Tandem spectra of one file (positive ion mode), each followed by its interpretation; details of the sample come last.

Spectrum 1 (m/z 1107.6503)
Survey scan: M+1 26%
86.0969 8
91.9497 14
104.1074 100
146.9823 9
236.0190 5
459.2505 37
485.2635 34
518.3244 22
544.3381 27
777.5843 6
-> No formula scored well. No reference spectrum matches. Observed at 193 s. CE 27.5.

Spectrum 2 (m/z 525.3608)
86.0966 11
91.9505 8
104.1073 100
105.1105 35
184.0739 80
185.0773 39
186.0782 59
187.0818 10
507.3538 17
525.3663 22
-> Precursor loses H2O to 507.3538. No formula scored well. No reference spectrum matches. Observed at 205 s. CE 27.5.

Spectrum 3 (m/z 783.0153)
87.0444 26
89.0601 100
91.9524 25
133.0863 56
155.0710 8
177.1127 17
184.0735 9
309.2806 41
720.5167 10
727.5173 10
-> No formula scored well. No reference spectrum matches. Observed at 193 s. CE 27.5.

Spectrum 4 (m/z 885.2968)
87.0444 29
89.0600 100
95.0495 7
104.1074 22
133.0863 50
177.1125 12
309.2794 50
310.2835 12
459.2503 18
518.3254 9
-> No formula scored well. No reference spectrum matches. The spectrum may be mixed. Observed at 182 s. CE 27.5.

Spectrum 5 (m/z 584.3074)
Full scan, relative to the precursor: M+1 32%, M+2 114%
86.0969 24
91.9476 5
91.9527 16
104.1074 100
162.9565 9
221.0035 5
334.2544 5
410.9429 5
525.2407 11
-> Ranked ion formulas (unconfirmed): C26H50NO11S+ (score 0.12, explains 75%). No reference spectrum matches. Observed at 177 s. CE 27.5.

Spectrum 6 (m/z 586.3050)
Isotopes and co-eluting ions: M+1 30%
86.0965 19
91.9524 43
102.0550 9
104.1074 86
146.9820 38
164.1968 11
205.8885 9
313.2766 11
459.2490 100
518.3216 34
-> No formula scored well. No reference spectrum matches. Observed at 182 s. CE 27.5.

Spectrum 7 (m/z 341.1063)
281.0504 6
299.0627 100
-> Likely siloxane background ion. Observed at 185 s. CE 27.5.

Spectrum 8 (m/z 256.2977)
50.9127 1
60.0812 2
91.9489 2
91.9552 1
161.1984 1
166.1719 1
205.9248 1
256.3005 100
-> Composition C17H38N+; not identified further. Observed at 171 s. CE 27.5.

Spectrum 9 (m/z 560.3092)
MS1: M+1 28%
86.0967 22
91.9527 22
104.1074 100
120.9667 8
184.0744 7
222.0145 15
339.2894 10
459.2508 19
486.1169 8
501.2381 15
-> Probably LPC 18:1, C26H52NO7P, as [M+K]+. Observed at 208 s. CE 27.5.
Annotated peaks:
86.0967 = C5H12N+
104.1074 = C5H14NO+
339.2894 = C21H39O3+
501.2381 = C23H43KO7P+ (C3H9N lost)

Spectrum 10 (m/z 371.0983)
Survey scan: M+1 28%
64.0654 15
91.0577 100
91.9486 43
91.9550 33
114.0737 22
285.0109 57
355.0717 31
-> Likely siloxane background ion. Observed at 184 s. CE 27.5.

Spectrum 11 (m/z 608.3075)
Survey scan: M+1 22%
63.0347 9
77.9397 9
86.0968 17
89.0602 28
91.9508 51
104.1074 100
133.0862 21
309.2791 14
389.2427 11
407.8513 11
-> No formula scored well. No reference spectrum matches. Observed at 177 s. CE 27.5.

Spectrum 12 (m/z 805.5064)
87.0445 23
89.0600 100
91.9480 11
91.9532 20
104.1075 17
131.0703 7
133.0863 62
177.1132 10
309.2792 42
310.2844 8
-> No formula scored well. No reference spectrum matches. Observed at 200 s. CE 27.5.

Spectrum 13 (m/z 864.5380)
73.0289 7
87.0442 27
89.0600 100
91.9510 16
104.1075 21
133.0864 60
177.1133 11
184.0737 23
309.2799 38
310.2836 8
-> No formula scored well. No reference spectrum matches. The spectrum may be mixed. Observed at 182 s. CE 27.5.

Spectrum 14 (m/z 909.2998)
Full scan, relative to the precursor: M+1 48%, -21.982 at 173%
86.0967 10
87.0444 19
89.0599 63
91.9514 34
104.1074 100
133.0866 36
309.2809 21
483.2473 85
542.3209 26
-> No formula scored well. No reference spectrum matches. Observed at 167 s. CE 27.5.

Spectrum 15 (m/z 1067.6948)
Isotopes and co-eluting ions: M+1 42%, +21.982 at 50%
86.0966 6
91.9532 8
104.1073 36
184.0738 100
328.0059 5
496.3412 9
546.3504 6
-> No formula scored well. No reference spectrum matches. Observed at 187 s. CE 27.5.

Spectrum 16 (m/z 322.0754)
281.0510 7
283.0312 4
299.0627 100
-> Likely siloxane background ion. Observed at 184 s. CE 27.5.

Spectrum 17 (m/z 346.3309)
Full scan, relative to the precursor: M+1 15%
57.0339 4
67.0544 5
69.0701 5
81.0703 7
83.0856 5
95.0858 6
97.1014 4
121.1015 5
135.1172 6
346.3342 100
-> Ranked ion formulas (unconfirmed): C20H44NO3+ (score 0.65, explains 80%). Under C20H44NO3+: main product ions: 135.1172 C10H15+, 121.1015 C9H13+, 97.1014 C7H13+, 95.0858 C7H11+, 83.0856 C6H11+, 81.0703 C6H9+, 69.0701 C5H9+, 67.0544 C5H7+, 57.0339 C3H5O+. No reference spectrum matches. Observed at 205 s. CE 27.5.

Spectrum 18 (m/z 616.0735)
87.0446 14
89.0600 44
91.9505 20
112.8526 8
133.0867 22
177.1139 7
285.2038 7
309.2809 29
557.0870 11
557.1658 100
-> No formula scored well. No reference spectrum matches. The spectrum may be mixed. Observed at 212 s. CE 27.5.

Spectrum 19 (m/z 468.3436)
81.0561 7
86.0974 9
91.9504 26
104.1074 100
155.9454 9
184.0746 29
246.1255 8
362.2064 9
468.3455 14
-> Ranked ion formulas (unconfirmed): C23H51NO6P+ (score 0.24, explains 60%). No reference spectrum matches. Observed at 185 s. CE 27.5.

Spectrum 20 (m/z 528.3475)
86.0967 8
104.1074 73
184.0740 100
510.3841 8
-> No formula scored well. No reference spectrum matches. The spectrum may be mixed. Observed at 205 s. CE 27.5.

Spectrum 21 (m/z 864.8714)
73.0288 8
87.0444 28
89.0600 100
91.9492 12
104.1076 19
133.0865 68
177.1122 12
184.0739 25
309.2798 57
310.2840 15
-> No formula scored well. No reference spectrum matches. Observed at 184 s. CE 27.5.

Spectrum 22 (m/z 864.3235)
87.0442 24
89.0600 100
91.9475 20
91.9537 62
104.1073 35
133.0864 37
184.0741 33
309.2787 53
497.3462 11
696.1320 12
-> No formula scored well. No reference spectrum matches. Observed at 194 s. CE 27.5.

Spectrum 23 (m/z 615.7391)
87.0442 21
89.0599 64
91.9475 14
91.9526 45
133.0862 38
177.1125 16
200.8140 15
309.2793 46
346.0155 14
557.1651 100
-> No formula scored well. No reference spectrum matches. The spectrum may be mixed. Observed at 212 s. CE 27.5.

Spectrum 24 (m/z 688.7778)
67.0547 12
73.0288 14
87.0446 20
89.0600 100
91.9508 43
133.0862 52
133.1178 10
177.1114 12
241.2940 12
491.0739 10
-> No formula scored well. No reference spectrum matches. The spectrum may be mixed. Observed at 177 s. CE 27.5.

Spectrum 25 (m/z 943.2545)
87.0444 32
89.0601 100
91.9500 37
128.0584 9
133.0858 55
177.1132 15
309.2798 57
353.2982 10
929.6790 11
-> No formula scored well. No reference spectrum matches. Observed at 191 s. CE 27.5.

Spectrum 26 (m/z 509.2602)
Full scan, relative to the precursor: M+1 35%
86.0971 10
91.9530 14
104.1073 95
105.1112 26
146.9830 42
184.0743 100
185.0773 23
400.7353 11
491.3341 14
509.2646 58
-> No formula scored well. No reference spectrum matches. Observed at 179 s. CE 27.5.

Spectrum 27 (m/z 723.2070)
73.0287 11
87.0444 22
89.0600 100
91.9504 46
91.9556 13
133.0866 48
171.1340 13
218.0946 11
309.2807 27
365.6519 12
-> No formula scored well. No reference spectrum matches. Observed at 165 s. CE 27.5.

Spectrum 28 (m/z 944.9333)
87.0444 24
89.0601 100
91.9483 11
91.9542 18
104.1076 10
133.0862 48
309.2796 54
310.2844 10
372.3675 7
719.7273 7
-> No formula scored well. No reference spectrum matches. Observed at 185 s. CE 27.5.

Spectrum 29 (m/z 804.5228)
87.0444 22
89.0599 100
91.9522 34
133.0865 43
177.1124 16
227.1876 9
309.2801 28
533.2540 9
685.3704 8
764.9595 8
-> No formula scored well. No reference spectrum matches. Observed at 197 s. CE 27.5.

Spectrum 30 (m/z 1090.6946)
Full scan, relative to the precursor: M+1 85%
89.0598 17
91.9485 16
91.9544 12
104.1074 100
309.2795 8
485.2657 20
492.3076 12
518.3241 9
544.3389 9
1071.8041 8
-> No formula scored well. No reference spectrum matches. Observed at 197 s. CE 27.5.

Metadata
Instrument: Thermo Q Exactive Orbitrap
Study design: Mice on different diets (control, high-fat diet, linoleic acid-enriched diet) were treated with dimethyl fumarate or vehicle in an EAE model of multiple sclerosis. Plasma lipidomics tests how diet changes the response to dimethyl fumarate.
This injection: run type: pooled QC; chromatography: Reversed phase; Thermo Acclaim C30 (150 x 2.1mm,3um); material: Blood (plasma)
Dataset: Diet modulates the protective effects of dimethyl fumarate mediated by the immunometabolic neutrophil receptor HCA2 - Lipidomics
